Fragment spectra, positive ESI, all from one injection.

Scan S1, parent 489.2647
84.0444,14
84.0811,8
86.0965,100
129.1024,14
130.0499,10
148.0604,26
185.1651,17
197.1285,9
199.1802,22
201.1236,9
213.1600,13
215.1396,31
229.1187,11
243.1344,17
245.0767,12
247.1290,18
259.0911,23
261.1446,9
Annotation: Low-mass fragments fit 130.0499 C5H8NO3+, 86.0965 C5H12N+, 84.0811 C5H10N+, 84.0444 C4H6NO+. No confident formula. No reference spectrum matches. Elutes at 1.5 min.

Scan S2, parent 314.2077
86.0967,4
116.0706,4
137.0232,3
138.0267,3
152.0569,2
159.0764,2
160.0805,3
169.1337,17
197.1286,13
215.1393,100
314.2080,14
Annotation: [M+H]+ of C15H27N3O4; probably Val-Pro-Val, CC(C)C(N)C(=O)N1CCCC1C(=O)NC(C(=O)O)C(C)C or a near isomer. (p = 0.71). Elutes at 1.5 min.
Candidates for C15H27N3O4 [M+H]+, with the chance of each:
  Val-Pro-Val, CC(C)C(N)C(=O)N1CCCC1C(=O)NC(C(=O)O)C(C)C: 0.71
  other: 0.29

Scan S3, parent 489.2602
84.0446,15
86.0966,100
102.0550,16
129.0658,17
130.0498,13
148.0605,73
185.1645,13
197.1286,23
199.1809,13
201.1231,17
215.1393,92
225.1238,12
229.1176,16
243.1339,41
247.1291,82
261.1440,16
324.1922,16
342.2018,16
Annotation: Low-mass fragments fit 130.0498 C5H8NO3+, 129.0658 C5H9N2O2+, 102.0550 C4H8NO2+, 86.0966 C5H12N+, 84.0446 C4H6NO+. Formula candidates: C26H37N2O7+ (100% of fragment height). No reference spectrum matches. Elutes at 1.5 min.

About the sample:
Organism: Bacillus subtilis
Mass spectrometer: Q Exactive
Title: Bacillus-Fungus interaction IV
